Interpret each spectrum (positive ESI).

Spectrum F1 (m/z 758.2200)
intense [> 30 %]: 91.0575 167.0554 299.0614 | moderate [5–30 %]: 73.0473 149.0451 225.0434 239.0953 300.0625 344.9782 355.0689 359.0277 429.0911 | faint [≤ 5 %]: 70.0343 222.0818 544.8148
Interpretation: Likely siloxane background ion. Retention time: 2.8 min.

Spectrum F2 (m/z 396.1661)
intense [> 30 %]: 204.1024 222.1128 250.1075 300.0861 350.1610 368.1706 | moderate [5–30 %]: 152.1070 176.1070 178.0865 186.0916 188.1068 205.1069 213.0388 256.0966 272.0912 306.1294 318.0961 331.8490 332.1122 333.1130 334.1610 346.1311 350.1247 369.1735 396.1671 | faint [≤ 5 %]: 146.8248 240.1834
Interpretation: C19H26NO8+; most likely C19H25NO8 as [M+H]+. No structure assigned. Retention time: 2.8 min.
Peaks:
- 396.1671 C19H26NO8+ (precursor)
- 368.1706 C18H26NO7+
- 350.1610 C18H24NO6+
- 350.1247 C17H20NO7+
- 346.1311 C18H20NO6+
- 332.1122 C17H18NO6+
- 318.0961 C16H16NO6+
- 300.0861 C16H14NO5+
- 250.1075 C13H16NO4+
- 222.1128 C12H16NO3+
- 213.0388 C9H9O6+
- 204.1024 C12H14NO2+
- 188.1068 C12H14NO+
- 186.0916 C12H12NO+
- 178.0865 C10H12NO2+
- 176.1070 C11H14NO+
- 152.1070 C9H14NO+

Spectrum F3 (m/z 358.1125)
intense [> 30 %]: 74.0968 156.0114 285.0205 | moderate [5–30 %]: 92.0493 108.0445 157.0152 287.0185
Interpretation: By mass alone: 92.0493 C6H6N+, 74.0968 C4H12N+. Retention time: 2.5 min.

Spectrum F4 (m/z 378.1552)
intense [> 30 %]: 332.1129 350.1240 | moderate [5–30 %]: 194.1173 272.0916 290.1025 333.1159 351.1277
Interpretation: Best ion formula, uncertain: C19H24NO7+. Retention time: 2.8 min.
Peaks:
- 350.1240 C17H20NO7+
- 332.1129 C17H18NO6+
- 290.1025 C15H16NO5+
- 272.0916 C15H14NO4+
- 194.1173 C11H16NO2+

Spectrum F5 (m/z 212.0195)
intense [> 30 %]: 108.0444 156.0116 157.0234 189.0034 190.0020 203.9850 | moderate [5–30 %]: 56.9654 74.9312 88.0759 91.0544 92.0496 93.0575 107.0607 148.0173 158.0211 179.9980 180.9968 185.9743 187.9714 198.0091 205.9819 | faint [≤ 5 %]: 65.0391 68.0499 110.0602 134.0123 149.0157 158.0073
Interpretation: Likely iron adduct ion: FeC8H14NS+. Retention time: 2.4 min.

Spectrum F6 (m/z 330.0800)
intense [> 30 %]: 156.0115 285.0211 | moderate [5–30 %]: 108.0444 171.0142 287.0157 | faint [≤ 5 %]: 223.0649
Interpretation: Precursor loses C2H7N to 285.0211. Ranked ion formulas (unconfirmed): C17H16NO4S+ (score 0.59, explains 77%). If right, neutral C17H15NO4S, [M+H]+. If C17H16NO4S+: peaks explained: 285.0211 C15H9O4S+, 156.0115 C6H6NO2S+, 108.0444 C6H6NO+. Retention time: 2.5 min.

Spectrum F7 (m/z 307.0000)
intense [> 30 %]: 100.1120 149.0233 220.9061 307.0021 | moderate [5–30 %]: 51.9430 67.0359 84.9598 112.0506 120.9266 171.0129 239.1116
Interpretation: Composition C10H9ClN4NaO2S+; not identified further. Another ion of the same compound would help confirm this. Retention time: 2.6 min.

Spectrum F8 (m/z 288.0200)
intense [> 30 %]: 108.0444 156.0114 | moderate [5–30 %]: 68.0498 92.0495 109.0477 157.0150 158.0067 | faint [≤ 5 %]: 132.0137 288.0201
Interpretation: Tentatively Cc1onc(NS(=O)(=O)c2ccc(N)cc2)c1Cl (C10H10ClN3O3S, [M+H]+). Retention time: 2.4 min.
Peaks:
- 288.0201 C10H11ClN3O3S+ (precursor)
- 156.0114 C6H6NO2S+
- 108.0444 C6H6NO+
- 92.0495 C6H6N+
- 68.0498 C4H6N+
Ranked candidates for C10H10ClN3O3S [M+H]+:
- 0.67 Cc1onc(NS(=O)(=O)c2ccc(N)cc2)c1Cl
- 0.33 other

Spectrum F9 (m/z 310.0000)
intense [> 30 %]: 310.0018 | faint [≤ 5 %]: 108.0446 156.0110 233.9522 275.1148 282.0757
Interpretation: Best ion formula, uncertain: C10H10ClN3NaO3S+. Another ion of the same compound would help confirm this. Retention time: 2.4 min.

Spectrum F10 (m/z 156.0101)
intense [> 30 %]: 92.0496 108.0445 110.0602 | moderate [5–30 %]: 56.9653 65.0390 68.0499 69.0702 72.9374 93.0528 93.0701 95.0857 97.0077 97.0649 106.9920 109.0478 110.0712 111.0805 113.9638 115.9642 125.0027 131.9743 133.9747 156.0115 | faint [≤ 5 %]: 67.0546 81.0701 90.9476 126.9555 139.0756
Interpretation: C6H6NO2S+; most likely C6H5NO2S as [M+H]+. No structure assigned. Retention time: 2.4 min.
Peaks:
- 156.0115 C6H6NO2S+ (precursor)
- 113.9638 C3NO2S+
- 108.0445 C6H6NO+
- 92.0496 C6H6N+
- 68.0499 C4H6N+
- 65.0390 C5H5+

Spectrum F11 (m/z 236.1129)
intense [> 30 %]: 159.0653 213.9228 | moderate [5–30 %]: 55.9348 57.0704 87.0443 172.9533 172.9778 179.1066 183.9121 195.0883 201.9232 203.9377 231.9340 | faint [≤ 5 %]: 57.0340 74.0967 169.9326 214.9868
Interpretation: Composition C9H18NO6+; not identified further. Some main peaks are unassigned, so the spectrum may be mixed. Retention time: 2.5 min.

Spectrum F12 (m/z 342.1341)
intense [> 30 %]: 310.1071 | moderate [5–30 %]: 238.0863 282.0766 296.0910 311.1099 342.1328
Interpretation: Best ion formula, uncertain: C19H20NO5+. Retention time: 2.7 min.
Peaks:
- 342.1328 C19H20NO5+ (precursor)
- 310.1071 C18H16NO4+
- 296.0910 C17H14NO4+
- 282.0766 C16H12NO4+
- 238.0863 C15H12NO2+

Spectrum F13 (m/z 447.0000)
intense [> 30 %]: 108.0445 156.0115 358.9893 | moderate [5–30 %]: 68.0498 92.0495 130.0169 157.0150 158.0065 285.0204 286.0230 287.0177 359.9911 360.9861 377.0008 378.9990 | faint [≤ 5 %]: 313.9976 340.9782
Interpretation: By mass alone: 92.0495 C6H6N+, 68.0498 C4H6N+. Retention time: 2.4 min.

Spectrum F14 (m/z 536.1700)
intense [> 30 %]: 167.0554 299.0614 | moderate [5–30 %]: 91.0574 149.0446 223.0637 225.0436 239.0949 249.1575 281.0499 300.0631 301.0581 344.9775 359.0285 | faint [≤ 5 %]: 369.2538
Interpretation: Likely siloxane background ion. Retention time: 2.4 min.

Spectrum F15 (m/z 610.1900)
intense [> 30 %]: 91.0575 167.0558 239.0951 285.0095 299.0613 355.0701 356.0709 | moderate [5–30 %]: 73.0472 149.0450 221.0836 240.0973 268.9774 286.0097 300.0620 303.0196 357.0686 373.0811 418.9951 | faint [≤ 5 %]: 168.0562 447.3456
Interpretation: Likely siloxane background ion. Retention time: 2.7 min.

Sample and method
Mass spectrometer: Q Exactive
Preparation in this study: Thermo Vanquish UHPLC coupled to Q Exactive, data-dependent acquisition, positive ionisation mode.
Material: standard mix
Run type: standard
Method: Q Exactive, Vanquish, DDA, positive mode
Study: cyclic peptide 94NPD2 - positive mode
Tags: gnps
